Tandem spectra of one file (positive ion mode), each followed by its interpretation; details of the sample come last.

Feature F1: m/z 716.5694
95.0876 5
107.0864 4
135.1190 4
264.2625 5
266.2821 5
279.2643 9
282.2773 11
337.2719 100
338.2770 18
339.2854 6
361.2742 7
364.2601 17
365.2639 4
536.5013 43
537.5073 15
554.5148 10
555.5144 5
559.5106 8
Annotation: Tentative composition C40H78NO9+. Eluted at 616 s.
Fragment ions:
- 107.0864 C8H11+
- 266.2821 C18H36N+
- 282.2773 C18H36NO+
- 337.2719 C21H37O3+
- 339.2854 C21H39O3+
- 361.2742 C23H37O3+
- 536.5013 C34H66NO3+ loss of C6H12O6
- 554.5148 C34H68NO4+ loss of C6H10O5
- 555.5144 C38H67O2+ loss of C2H11NO7
- 559.5106 C37H67O3+ loss of C3H11NO6

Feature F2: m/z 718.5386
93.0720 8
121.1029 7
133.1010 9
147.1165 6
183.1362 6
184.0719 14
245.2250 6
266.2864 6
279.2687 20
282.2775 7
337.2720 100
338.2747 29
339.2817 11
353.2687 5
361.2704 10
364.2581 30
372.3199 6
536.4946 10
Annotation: Tentative composition C39H77NO8P+. Class: Glycerophospholipids. Eluted at 618 s.
Fragment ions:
- 133.1010 C10H13+
- 147.1165 C11H15+
- 183.1362 C11H19O2+
- 184.0719 C5H15NO4P+
- 245.2250 C18H29+
- 266.2864 C18H36N+
- 279.2687 C19H35O+
- 282.2775 C18H36NO+
- 337.2720 C21H37O3+
- 353.2687 C21H37O4+
- 361.2704 C23H37O3+
- 364.2581 C18H39NO4P+

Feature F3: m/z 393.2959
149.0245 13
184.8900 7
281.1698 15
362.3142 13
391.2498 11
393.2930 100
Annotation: Tentative composition C22H42NaO4+. Eluted at 591 s.

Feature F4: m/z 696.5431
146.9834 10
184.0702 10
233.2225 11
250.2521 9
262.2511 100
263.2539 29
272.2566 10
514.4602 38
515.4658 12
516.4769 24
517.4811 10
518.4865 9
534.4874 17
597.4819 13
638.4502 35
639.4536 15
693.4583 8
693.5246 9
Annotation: Likely the lipid HexCer 34:3;O2 (C40H73NO8, [M+H]+). This scan alone may not settle the call. Eluted at 603 s.
Fragment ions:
- 250.2521 C17H32N+
- 262.2511 C18H32N+
- 272.2566 C16H34NO2+
- 514.4602 C34H60NO2+ loss of C6H14O6
- 516.4769 C34H62NO2+ loss of C6H12O6
- 518.4865 C34H64NO2+ loss of C6H10O6
- 534.4874 C34H64NO3+ loss of C6H10O5
- 597.4819 C39H65O4+ loss of CH9NO4

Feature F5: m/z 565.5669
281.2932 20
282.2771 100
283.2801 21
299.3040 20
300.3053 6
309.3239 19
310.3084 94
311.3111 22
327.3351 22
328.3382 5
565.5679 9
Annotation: [M+H]+ of C36H72N2O2; a weak lead is N-[2-(hexadecanoylamino)ethyl]octadecanamide, CCCCCCCCCCCCCCCCCC(=O)NCCNC(=O)CCCCCCCCCCCCCCC or something close to it. Eluted at 611 s.
Candidates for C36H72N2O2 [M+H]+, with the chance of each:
- N-[2-(hexadecanoylamino)ethyl]octadecanamide, CCCCCCCCCCCCCCCCCC(=O)NCCNC(=O)CCCCCCCCCCCCCCC (0.43)
- none of these (0.57)
Fragment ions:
- 281.2932 C18H37N2+
- 282.2771 C18H36NO+
- 299.3040 C18H39N2O+
- 309.3239 C20H41N2+
- 310.3084 C20H40NO+
- 327.3351 C20H43N2O+
- 565.5679 C36H73N2O2+ (precursor)

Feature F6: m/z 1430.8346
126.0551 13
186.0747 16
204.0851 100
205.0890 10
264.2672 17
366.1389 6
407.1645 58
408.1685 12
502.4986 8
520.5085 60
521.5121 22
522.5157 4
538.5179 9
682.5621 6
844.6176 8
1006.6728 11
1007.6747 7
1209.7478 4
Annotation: [M+H]+ of C68H123N3O28; a weak lead is i-Forssman d18:1/16:0, CCCCCCCCCCCCCC=CC(O)C(COC1OC(CO)C(OC2OC(CO)C(O)C(OC3OC(CO)C(O)C(OC4OC(CO)C(O)C(OC5OC(CO)C(O)C(O)C5NC(C)=O)C4NC(C)=O)C3O)C2O)C(O)C1O)NC(=O)CCCCCCCCCCCCCCC or something close to it. Class: Sphingolipids. Eluted at 562 s.
Candidates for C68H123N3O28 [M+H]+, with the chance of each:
- Forssman d18:1/16:0, CCCCCCCCCCCCCC=CC(O)C(COC1OC(CO)C(OC2OC(CO)C(OC3OC(CO)C(O)C(OC4OC(CO)C(O)C(OC5OC(CO)C(O)C(O)C5NC(C)=O)C4NC(C)=O)C3O)C(O)C2O)C(O)C1O)NC(=O)CCCCCCCCCCCCCCC (0.19)
- i-Forssman d18:1/16:0, CCCCCCCCCCCCCC=CC(O)C(COC1OC(CO)C(OC2OC(CO)C(O)C(OC3OC(CO)C(O)C(OC4OC(CO)C(O)C(OC5OC(CO)C(O)C(O)C5NC(C)=O)C4NC(C)=O)C3O)C2O)C(O)C1O)NC(=O)CCCCCCCCCCCCCCC (0.17)
- CCCCCCCCCCCCCC=CC(O)C(COC1OC(CO)C(OC2OC(CO)C(OC3OC(CO)C(O)C(OC4OC(COC5OC(CO)C(O)C(O)C5NC(C)=O)C(O)C(O)C4NC(C)=O)C3O)C(O)C2O)C(O)C1O)NC(=O)CCCCCCCCCCCCCCC (0.04)
- none of these (0.60)
Fragment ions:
- 126.0551 C6H8NO2+
- 186.0747 C8H12NO4+
- 204.0851 C8H14NO5+
- 264.2672 C18H34N+

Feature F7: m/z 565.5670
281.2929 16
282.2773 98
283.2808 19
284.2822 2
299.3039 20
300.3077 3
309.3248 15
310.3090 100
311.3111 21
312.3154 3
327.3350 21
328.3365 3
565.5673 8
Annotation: [M+H]+ of C36H72N2O2; a weak lead is N-[2-(hexadecanoylamino)ethyl]octadecanamide, CCCCCCCCCCCCCCCCCC(=O)NCCNC(=O)CCCCCCCCCCCCCCC or something close to it. Eluted at 612 s.
Candidates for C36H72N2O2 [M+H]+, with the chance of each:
- N-[2-(hexadecanoylamino)ethyl]octadecanamide, CCCCCCCCCCCCCCCCCC(=O)NCCNC(=O)CCCCCCCCCCCCCCC (0.43)
- none of these (0.57)
Fragment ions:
- 281.2929 C18H37N2+
- 282.2773 C18H36NO+
- 299.3039 C18H39N2O+
- 309.3248 C20H41N2+
- 310.3090 C20H40NO+
- 327.3350 C20H43N2O+
- 565.5673 C36H73N2O2+ (precursor)

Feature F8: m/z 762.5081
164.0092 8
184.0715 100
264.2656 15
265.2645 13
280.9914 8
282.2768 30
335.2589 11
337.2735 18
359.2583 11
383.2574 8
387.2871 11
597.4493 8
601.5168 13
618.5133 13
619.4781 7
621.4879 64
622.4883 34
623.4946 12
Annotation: Tentative composition C43H73NO8P+. Class: Glycerophospholipids. Eluted at 608 s.
Fragment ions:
- 164.0092 C4H7NO4P+
- 184.0715 C5H15NO4P+
- 264.2656 C18H34N+
- 282.2768 C18H36NO+
- 335.2589 C21H35O3+
- 337.2735 C21H37O3+
- 359.2583 C23H35O3+
- 387.2871 C25H39O3+
- 601.5168 C39H69O4+ loss of C4H4NO4P
- 621.4879 C41H65O4+ loss of C2H8NO4P

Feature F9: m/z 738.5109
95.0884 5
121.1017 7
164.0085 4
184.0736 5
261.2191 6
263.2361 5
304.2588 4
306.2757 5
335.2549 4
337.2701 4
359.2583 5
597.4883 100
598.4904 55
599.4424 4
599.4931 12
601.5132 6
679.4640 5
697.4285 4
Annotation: Composition C41H73NO8P+; not identified further. Class: Glycerophospholipids. This scan alone may not settle the call. Eluted at 613 s.
Fragment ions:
- 121.1017 C9H13+
- 164.0085 C4H7NO4P+
- 261.2191 C18H29O+
- 263.2361 C18H31O+
- 306.2757 C20H36NO+
- 335.2549 C21H35O3+
- 337.2701 C21H37O3+
- 359.2583 C23H35O3+
- 597.4883 C39H65O4+ loss of C2H8NO4P
- 598.4904 C35H69NO4P+ loss of C6H4O4
- 599.4424 C34H64O6P+ loss of C7H9NO2
- 679.4640 C39H68O7P+ loss of C2H5NO

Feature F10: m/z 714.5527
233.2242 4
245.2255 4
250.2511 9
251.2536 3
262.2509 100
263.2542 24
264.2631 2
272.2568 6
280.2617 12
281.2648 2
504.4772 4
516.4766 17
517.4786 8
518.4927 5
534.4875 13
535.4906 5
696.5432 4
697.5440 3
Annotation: Tentatively the lipid HexCer 34:2;O3 (C40H75NO9, [M+H]+). Eluted at 602 s.
Fragment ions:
- 233.2242 C17H29+
- 245.2255 C18H29+
- 250.2511 C17H32N+
- 262.2509 C18H32N+
- 272.2568 C16H34NO2+
- 280.2617 C18H34NO+
- 504.4772 C33H62NO2+
- 516.4766 C34H62NO2+ loss of C6H14O7
- 518.4927 C34H64NO2+ loss of C6H12O7
- 534.4875 C34H64NO3+ loss of C6H12O6
- 696.5432 C40H74NO8+ loss of H2O

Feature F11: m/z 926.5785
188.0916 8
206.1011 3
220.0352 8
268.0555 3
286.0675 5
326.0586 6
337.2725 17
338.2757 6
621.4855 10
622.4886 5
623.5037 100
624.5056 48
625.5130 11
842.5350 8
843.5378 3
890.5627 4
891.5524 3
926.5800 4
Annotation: [M+H]+ of C49H84NO13P; a weak lead is CCC=CCC=CCC=CCC=CCC=CCC=CCCC(=O)OC(COC(=O)CCCCCCCCCCCCCCC)COP(=O)(O)OCCNCC1(O)OCC(O)C(O)C1O or something close to it. Eluted at 610 s.
Candidates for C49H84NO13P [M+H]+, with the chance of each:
- CCC=CCC=CCC=CCC=CCC=CCC=CCCC(=O)OC(COC(=O)CCCCCCCCCCCCCCC)COP(=O)(O)OCCNCC1(O)OCC(O)C(O)C1O (0.54)
- none of these (0.46)
Fragment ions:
- 188.0916 C8H14NO4+
- 220.0352 C7H11NO5P+
- 337.2725 C21H37O3+
- 926.5800 C49H85NO13P+ (precursor)

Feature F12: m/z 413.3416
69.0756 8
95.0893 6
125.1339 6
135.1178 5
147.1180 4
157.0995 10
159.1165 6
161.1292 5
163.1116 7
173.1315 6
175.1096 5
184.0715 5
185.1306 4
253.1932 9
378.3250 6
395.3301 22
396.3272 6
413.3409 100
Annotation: Tentative composition C28H45O2+. Class: Steroids and steroid derivatives. Eluted at 576 s.
Candidates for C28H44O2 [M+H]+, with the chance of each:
- 1alpha-hydroxyvitamin D2, C=C1C(=CC=C2CCCC3(C)C2CCC3C(C)C=CC(C)C(C)C)CC(O)CC1O (0.35)
- 5,6-Epoxyergosterol, CC(C)C(C)C=CC(C)C1CCC2C3=CC4OC45CC(O)CCC5(C)C3CCC21C (0.08)
- CC(C)C(C)C=CC(C)C1CCC2C3=CCC4CC(O)CCC4(C)C34OC4CC21C (0.06)
- none of these (0.51)
Fragment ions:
- 125.1339 C9H17+
- 135.1178 C10H15+
- 147.1180 C11H15+
- 157.0995 C12H13+
- 159.1165 C12H15+
- 163.1116 C11H15O+
- 173.1315 C13H17+
- 175.1096 C12H15O+
- 185.1306 C14H17+
- 253.1932 C19H25+ loss of C9H20O2
- 395.3301 C28H43O+ loss of H2O
- 413.3409 C28H45O2+ (precursor)

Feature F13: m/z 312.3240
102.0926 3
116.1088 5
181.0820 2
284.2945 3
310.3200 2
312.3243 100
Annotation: Composition C20H42NO+; not identified further. Eluted at 577 s.

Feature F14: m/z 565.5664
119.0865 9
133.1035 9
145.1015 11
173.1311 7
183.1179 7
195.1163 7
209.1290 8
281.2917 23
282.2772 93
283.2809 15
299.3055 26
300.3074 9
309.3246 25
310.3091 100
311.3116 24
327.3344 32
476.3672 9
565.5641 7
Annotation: [M+H]+ of C36H72N2O2; a weak lead is N-[2-(hexadecanoylamino)ethyl]octadecanamide, CCCCCCCCCCCCCCCCCC(=O)NCCNC(=O)CCCCCCCCCCCCCCC or something close to it. Eluted at 606 s.
Candidates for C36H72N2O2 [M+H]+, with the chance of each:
- N-[2-(hexadecanoylamino)ethyl]octadecanamide, CCCCCCCCCCCCCCCCCC(=O)NCCNC(=O)CCCCCCCCCCCCCCC (0.41)
- none of these (0.59)
Fragment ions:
- 119.0865 C9H11+
- 145.1015 C11H13+
- 173.1311 C13H17+
- 281.2917 C18H37N2+
- 282.2772 C18H36NO+
- 299.3055 C18H39N2O+
- 309.3246 C20H41N2+
- 310.3091 C20H40NO+
- 327.3344 C20H43N2O+
- 565.5641 C36H73N2O2+ (precursor)

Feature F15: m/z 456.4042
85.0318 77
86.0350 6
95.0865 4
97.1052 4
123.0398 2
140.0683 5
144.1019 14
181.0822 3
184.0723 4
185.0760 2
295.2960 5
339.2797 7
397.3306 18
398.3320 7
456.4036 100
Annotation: Mass differences fit C3H9N to 397.3306. Low-mass fragments fit 95.0865 C7H11+. No formula scored well. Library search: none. Eluted at 539 s.

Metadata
Source given for the study: food metagenome
Instrument: maXis
Material: food and beverage
Method: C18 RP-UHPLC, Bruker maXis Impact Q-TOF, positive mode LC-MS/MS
Extract: ethanol
Data set: Global Foodomics dataset 3500
Keywords: food
